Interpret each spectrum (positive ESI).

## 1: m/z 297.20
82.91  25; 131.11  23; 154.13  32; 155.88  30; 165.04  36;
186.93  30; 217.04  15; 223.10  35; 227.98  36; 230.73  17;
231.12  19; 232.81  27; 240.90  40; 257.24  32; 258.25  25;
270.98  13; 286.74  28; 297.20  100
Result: Ion formula probably C15H30NaO4+. This ion alone may not settle the call. Eluted at 372 s.

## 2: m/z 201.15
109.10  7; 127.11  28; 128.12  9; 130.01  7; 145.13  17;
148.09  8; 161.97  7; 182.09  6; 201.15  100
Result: Ion formula probably C11H21O3+. Eluted at 443 s.

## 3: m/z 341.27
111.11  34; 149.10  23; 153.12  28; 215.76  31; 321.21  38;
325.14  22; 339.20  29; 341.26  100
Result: Ion formula probably C18H38NaO4+. This ion alone may not settle the call. Eluted at 346 s.

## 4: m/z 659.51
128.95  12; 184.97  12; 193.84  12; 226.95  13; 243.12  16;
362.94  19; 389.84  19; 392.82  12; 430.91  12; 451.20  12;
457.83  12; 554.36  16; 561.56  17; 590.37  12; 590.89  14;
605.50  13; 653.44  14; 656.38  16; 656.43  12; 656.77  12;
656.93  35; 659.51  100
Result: Reads as inorganic or metal-containing ion. Estimated probability 0.65. Eluted at 556 s.

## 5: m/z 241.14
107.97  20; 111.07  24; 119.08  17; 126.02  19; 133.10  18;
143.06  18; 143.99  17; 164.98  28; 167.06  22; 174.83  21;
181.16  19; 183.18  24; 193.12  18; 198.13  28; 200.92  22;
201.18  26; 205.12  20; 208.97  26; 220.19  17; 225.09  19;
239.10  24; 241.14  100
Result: Ion formula probably C11H22NaO4+. This ion alone may not settle the call. Eluted at 280 s.

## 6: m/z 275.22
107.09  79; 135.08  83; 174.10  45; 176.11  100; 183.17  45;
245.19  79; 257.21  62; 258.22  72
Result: Ion formula probably C15H31O4+. Eluted at 373 s.

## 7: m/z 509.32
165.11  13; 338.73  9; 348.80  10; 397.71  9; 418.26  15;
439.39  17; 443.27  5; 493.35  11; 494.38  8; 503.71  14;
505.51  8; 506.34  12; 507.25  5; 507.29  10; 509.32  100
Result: Ion formula probably C27H50KO6+. This ion alone may not settle the call. Eluted at 563 s.

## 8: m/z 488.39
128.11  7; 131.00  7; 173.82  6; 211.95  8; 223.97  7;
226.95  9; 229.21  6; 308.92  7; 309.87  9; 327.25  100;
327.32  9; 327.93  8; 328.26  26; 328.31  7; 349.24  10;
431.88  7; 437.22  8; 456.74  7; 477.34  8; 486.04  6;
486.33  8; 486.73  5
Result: Ion formula probably C27H54NO6+. Eluted at 565 s.

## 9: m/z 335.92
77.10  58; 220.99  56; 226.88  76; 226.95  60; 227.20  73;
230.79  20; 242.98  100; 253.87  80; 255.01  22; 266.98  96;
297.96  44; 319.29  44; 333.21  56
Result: Reads as inorganic or metal-containing ion. Estimated probability 0.65. Eluted at 351 s.

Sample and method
Organism listed for the study: Homo sapiens
Acquired on: maXis
Study design: Skin swabs from many body sites of two healthy volunteers were analysed by LC-MS/MS to map the molecular composition of the skin surface in 3D. Beauty products used by the subjects and blanks are also included.
Study: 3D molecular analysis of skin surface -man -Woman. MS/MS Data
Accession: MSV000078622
